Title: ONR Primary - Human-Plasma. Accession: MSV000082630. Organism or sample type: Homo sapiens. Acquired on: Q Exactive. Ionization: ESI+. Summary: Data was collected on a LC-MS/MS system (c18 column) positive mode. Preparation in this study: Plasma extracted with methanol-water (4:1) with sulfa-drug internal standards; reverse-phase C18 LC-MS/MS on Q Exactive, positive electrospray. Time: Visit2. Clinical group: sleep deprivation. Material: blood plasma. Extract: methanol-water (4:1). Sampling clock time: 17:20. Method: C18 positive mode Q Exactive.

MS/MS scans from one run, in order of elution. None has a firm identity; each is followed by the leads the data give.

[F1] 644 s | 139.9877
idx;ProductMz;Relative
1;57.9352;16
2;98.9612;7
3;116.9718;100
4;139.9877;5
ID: Likely inorganic or metal-containing ion.

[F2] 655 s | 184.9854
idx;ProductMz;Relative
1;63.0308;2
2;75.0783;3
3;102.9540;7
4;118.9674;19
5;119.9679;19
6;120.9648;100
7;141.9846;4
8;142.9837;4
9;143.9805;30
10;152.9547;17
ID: Likely inorganic or metal-containing ion.

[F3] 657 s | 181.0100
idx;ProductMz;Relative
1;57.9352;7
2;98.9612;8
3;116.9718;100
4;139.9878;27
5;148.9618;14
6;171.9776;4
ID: Likely inorganic or metal-containing ion.

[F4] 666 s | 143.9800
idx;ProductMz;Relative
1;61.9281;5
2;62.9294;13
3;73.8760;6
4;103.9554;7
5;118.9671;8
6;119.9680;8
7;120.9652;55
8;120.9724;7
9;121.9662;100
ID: Likely inorganic or metal-containing ion.

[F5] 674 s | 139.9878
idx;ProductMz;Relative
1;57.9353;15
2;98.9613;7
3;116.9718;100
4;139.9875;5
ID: Likely inorganic or metal-containing ion.

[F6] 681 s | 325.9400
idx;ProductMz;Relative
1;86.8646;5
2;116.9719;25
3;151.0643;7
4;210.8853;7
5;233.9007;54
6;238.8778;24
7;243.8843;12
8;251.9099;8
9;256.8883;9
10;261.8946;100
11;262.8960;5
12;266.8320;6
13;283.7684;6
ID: Likely inorganic or metal-containing ion.

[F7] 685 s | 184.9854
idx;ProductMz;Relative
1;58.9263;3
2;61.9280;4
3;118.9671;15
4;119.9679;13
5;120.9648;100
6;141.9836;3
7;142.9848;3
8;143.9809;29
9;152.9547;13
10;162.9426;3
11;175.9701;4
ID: Likely inorganic or metal-containing ion.

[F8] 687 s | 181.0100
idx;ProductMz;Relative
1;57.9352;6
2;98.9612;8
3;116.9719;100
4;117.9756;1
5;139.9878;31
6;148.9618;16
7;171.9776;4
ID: Likely inorganic or metal-containing ion.

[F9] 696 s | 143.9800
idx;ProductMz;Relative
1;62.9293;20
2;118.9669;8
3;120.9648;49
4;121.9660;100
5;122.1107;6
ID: Likely inorganic or metal-containing ion.

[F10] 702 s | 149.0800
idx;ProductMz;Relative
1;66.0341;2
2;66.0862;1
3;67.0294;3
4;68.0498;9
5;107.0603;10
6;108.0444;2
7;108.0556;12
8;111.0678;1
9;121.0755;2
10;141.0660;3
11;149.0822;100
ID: Low-mass fragments fit 121.0755 C7H9N2+, 68.0498 C4H6N+, 67.0294 C3H3N2+, 66.0341 C4H4N+. No confident formula. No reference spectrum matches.

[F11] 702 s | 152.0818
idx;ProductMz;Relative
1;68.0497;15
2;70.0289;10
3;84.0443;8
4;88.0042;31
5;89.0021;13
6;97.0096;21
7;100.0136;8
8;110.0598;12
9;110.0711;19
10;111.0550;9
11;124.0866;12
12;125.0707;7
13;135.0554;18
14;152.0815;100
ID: Best ion formula, uncertain: C7H10N3O+.
Annotated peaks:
68.0497 = C4H6N+ (loss of C3H4N2O)
70.0289 = C3H4NO+ (loss of C4H6N2)
84.0443 = C4H6NO+ (loss of C3H4N2)
110.0598 = C6H8NO+ (loss of CH2N2)
110.0711 = C5H8N3+ (loss of C2H2O)
111.0550 = C5H7N2O+ (loss of C2H3N)
124.0866 = C6H10N3+ (loss of CO)
125.0707 = C6H9N2O+ (loss of HCN)
135.0554 = C7H7N2O+ (loss of NH3)
152.0815 = C7H10N3O+ (precursor)

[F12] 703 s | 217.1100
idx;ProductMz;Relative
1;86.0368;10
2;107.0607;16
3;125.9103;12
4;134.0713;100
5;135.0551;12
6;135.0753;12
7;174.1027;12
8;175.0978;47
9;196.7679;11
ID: Low-mass fragments fit 174.1027 C10H12N3+, 134.0713 C7H8N3+, 107.0607 C6H7N2+. No confident formula. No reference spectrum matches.

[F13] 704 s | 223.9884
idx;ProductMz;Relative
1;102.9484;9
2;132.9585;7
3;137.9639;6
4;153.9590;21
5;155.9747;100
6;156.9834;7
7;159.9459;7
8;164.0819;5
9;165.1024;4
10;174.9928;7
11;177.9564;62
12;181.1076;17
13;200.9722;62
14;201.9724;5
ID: Likely inorganic or metal-containing ion.

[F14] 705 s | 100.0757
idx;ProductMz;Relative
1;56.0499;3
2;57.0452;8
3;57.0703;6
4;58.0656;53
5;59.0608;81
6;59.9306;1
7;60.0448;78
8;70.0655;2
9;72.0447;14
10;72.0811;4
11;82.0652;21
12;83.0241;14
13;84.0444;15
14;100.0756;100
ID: Likely formula C5H9NO ([M+H]+, ion C5H10NO+).
Chance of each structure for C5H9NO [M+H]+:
N-[(Z)-prop-1-enyl]acetamide, CC=CNC(C)=O, p=7%
N-prop-1-en-2-ylacetamide, C=C(C)NC(C)=O, p=5%
other, p=88%
Annotated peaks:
57.0703 = C4H9+ (loss of HNCO)
58.0656 = C3H8N+ (loss of C2H2O)
60.0448 = C2H6NO+ (loss of C3H4)
72.0447 = C3H6NO+ (loss of C2H4)
72.0811 = C4H10N+ (loss of CO)
82.0652 = C5H8N+ (loss of H2O)
84.0444 = C4H6NO+ (loss of CH4)
100.0756 = C5H10NO+ (precursor)

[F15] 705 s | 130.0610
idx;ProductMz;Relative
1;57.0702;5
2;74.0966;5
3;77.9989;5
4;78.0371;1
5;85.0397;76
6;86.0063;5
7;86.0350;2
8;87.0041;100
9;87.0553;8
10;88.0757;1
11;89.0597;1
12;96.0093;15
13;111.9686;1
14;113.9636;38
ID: Likely formula C4H7N3O2 ([M+H]+, ion C4H8N3O2+). Some main peaks are unassigned, so the spectrum may be mixed.
